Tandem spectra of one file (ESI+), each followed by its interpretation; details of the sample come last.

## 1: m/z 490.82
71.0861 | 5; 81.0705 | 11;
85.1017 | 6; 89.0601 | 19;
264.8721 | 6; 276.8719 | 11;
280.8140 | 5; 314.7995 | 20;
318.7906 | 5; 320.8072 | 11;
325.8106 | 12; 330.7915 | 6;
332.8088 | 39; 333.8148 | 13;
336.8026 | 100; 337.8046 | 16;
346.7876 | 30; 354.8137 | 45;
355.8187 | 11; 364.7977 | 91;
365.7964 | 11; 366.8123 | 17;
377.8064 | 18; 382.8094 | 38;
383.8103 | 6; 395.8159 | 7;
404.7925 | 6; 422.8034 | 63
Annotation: Likely inorganic or metal-containing ion. Estimated probability 0.80. Eluted at 605 s.

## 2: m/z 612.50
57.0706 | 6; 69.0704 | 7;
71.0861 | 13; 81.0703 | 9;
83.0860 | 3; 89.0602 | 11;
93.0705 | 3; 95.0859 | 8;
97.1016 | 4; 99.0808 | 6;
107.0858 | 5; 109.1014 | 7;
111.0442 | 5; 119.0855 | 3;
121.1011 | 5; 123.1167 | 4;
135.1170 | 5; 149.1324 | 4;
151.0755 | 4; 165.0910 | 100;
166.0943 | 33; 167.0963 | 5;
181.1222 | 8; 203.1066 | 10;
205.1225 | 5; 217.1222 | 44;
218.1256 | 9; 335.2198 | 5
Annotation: By mass alone: 135.1170 C10H15+, 111.0442 C6H7O2+, 109.1014 C8H13+, 107.0858 C8H11+, 99.0808 C6H11O+, 95.0859 C7H11+, 89.0602 C4H9O2+, 81.0703 C6H9+, 71.0861 C5H11+, 69.0704 C5H9+. No formula scored well. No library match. Eluted at 605 s.

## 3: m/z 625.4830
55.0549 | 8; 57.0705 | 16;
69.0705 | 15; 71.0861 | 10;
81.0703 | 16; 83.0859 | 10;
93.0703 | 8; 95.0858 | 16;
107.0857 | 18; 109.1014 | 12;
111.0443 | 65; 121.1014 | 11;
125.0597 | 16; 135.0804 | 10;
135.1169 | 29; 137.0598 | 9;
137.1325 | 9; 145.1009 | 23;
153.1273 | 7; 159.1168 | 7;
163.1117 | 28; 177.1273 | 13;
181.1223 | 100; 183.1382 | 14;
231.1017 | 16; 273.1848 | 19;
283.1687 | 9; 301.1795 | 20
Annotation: By mass alone: 163.1117 C11H15O+, 159.1168 C12H15+, 153.1273 C10H17O+, 137.1325 C10H17+, 135.1169 C10H15+, 135.0804 C9H11O+, 125.0597 C7H9O2+, 111.0443 C6H7O2+, 109.1014 C8H13+, 107.0857 C8H11+, 95.0858 C7H11+, 93.0703 C7H9+, 83.0859 C6H11+, 81.0703 C6H9+, 71.0861 C5H11+, 69.0705 C5H9+, 57.0705 C4H9+, 55.0549 C4H7+. No formula scored well. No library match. Eluted at 606 s.

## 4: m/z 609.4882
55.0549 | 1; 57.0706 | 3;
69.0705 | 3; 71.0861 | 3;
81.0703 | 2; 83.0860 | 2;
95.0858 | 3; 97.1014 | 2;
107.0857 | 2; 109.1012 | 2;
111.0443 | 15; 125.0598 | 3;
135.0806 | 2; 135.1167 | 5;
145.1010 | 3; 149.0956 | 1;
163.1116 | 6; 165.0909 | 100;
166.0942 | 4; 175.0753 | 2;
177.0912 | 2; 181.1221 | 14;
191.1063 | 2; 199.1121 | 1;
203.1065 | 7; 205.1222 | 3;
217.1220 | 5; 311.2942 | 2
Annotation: By mass alone: 111.0443 C6H7O2+. No formula scored well. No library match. Eluted at 606 s.

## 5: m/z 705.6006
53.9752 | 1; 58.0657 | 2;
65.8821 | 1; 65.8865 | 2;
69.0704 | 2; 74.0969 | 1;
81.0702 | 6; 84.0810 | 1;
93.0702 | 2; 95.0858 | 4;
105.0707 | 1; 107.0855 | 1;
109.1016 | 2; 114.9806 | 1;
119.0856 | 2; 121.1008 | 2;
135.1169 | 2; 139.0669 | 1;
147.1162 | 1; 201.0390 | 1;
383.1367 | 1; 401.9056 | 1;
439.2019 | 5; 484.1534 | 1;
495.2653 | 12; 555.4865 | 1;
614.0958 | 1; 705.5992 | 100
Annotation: By mass alone: 135.1169 C10H15+, 119.0856 C9H11+, 109.1016 C8H13+, 107.0855 C8H11+, 95.0858 C7H11+, 93.0702 C7H9+, 84.0810 C5H10N+, 81.0702 C6H9+, 74.0969 C4H12N+, 69.0704 C5H9+, 58.0657 C3H8N+. No formula scored well. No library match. Eluted at 606 s.

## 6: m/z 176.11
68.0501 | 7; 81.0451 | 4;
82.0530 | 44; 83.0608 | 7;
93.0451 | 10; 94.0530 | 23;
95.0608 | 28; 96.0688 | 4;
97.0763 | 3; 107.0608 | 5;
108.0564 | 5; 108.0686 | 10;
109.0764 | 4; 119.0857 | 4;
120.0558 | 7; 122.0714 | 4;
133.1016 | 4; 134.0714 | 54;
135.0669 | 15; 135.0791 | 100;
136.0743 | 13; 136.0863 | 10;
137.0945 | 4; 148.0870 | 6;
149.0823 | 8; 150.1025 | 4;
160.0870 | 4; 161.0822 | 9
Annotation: No formula scored well. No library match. Eluted at 606 s.

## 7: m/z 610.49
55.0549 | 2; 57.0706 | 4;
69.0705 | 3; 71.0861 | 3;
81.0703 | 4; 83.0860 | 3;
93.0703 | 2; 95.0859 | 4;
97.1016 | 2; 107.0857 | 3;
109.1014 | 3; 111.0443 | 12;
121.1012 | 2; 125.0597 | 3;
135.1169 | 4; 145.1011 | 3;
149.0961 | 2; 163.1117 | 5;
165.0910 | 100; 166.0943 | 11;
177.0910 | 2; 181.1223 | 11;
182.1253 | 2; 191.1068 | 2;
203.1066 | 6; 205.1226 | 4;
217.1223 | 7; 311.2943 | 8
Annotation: By mass alone: 163.1117 C11H15O+, 111.0443 C6H7O2+. No formula scored well. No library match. Eluted at 607 s.

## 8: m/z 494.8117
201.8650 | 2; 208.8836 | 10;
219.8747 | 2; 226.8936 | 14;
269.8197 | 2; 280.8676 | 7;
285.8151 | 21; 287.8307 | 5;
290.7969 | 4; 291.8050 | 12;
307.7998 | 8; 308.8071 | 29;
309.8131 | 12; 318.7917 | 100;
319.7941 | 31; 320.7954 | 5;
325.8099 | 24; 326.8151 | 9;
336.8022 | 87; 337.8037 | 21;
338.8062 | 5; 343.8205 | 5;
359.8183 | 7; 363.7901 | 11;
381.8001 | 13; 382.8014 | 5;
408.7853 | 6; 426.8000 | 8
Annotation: Likely inorganic or metal-containing ion. Estimated probability 0.80. Eluted at 607 s.

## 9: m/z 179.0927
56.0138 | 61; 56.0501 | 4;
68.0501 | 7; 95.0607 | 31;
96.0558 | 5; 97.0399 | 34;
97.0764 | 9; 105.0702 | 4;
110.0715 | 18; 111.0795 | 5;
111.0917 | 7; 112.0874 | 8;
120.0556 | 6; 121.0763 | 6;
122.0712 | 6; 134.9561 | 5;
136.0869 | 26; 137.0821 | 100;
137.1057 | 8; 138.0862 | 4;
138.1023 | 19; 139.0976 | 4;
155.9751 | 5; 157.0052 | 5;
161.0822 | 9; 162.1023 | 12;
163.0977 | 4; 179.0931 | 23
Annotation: By mass alone: 161.0822 C8H9N4+, 137.0821 C6H9N4+, 136.0869 C7H10N3+, 122.0712 C6H8N3+, 121.0763 C7H9N2+, 120.0556 C6H6N3+, 112.0874 C5H10N3+, 111.0917 C6H11N2+, 110.0715 C5H8N3+, 97.0764 C5H9N2+, 97.0399 C4H5N2O+, 96.0558 C4H6N3+, 95.0607 C5H7N2+, 68.0501 C4H6N+. No formula scored well. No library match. Eluted at 608 s.

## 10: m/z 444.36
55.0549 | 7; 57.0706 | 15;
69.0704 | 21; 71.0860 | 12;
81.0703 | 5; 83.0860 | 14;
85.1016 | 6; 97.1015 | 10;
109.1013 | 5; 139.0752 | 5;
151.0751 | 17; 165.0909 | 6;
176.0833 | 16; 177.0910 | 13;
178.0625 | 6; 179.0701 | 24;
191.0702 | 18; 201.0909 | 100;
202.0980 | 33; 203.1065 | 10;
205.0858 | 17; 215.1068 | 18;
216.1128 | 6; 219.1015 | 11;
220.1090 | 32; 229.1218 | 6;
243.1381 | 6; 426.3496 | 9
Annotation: By mass alone: 109.1013 C8H13+, 97.1015 C7H13+, 85.1016 C6H13+, 83.0860 C6H11+, 71.0860 C5H11+, 69.0704 C5H9+, 55.0549 C4H7+. No formula scored well. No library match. Eluted at 609 s.

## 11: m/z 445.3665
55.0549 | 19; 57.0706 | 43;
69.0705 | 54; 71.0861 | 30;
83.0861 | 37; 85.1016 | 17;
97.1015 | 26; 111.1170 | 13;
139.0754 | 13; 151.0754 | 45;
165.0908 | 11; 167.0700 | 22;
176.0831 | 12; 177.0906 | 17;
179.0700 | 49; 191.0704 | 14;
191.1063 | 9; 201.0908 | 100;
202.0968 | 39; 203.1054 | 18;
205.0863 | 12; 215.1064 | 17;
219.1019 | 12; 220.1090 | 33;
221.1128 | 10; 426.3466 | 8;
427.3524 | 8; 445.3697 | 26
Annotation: By mass alone: 111.1170 C8H15+, 97.1015 C7H13+, 85.1016 C6H13+, 83.0861 C6H11+, 71.0861 C5H11+, 69.0705 C5H9+, 55.0549 C4H7+. No formula scored well. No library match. Eluted at 609 s.

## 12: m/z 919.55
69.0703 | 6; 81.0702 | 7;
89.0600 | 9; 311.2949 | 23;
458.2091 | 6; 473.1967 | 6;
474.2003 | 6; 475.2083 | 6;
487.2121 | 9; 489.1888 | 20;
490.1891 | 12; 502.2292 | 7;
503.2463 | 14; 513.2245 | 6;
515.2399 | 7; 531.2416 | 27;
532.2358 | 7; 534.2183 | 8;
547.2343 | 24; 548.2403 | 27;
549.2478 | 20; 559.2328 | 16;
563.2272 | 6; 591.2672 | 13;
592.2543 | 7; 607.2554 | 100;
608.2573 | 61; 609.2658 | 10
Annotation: By mass alone: 89.0600 C4H9O2+, 81.0702 C6H9+, 69.0703 C5H9+. No formula scored well. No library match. Eluted at 610 s.

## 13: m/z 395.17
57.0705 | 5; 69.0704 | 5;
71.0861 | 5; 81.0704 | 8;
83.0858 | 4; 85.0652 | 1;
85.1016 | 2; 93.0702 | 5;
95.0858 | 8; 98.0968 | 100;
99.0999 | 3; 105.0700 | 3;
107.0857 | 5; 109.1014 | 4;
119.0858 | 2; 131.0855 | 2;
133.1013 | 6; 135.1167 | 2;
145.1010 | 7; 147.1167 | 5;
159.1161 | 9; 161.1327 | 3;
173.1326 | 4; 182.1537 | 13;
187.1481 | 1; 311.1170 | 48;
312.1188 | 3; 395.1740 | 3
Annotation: By mass alone: 147.1167 C11H15+, 145.1010 C11H13+, 98.0968 C6H12N+, 95.0858 C7H11+, 81.0704 C6H9+, 57.0705 C4H9+. No formula scored well. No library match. Eluted at 612 s.

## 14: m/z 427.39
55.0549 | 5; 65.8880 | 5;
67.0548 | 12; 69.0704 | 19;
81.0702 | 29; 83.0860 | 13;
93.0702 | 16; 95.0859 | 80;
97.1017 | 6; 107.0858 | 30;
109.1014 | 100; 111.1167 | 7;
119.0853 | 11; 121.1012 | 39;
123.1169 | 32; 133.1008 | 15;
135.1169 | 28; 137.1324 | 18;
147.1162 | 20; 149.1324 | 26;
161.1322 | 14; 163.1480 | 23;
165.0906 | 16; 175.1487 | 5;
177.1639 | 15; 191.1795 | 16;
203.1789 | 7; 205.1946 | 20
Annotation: By mass alone: 163.1480 C12H19+, 149.1324 C11H17+, 137.1324 C10H17+, 135.1169 C10H15+, 123.1169 C9H15+, 119.0853 C9H11+, 111.1167 C8H15+, 109.1014 C8H13+, 107.0858 C8H11+, 97.1017 C7H13+, 95.0859 C7H11+, 93.0702 C7H9+, 83.0860 C6H11+, 81.0702 C6H9+, 69.0704 C5H9+, 67.0548 C5H7+, 55.0549 C4H7+. No formula scored well. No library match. Eluted at 613 s.

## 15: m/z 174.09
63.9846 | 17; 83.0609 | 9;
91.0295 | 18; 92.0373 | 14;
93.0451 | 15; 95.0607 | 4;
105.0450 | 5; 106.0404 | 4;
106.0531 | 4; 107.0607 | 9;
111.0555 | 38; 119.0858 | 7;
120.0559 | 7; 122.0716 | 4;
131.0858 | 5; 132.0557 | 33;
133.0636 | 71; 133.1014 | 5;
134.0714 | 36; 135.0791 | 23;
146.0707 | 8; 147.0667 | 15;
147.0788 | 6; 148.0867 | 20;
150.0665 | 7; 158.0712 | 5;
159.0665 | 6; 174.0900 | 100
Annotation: By mass alone: 159.0665 C8H7N4+, 158.0712 C9H8N3+, 147.0667 C7H7N4+, 134.0714 C7H8N3+, 132.0557 C7H6N3+, 131.0858 C10H11+, 120.0559 C6H6N3+, 119.0858 C9H11+, 107.0607 C6H7N2+, 106.0404 C5H4N3+, 105.0450 C6H5N2+. No formula scored well. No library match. Eluted at 613 s.

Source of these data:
Organism or sample type: Euphorbiaceae
Mass spectrometer: Q-Exactive Plus
Preparation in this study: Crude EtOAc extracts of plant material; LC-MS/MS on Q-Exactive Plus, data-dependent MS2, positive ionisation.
Setting: New Caledonia
Method: Q-Exactive Plus, ddMS2, positive mode
Material: plant crude extract
Extract: ethyl acetate
Dataset: New Caledonian Euphorbiaceae part2
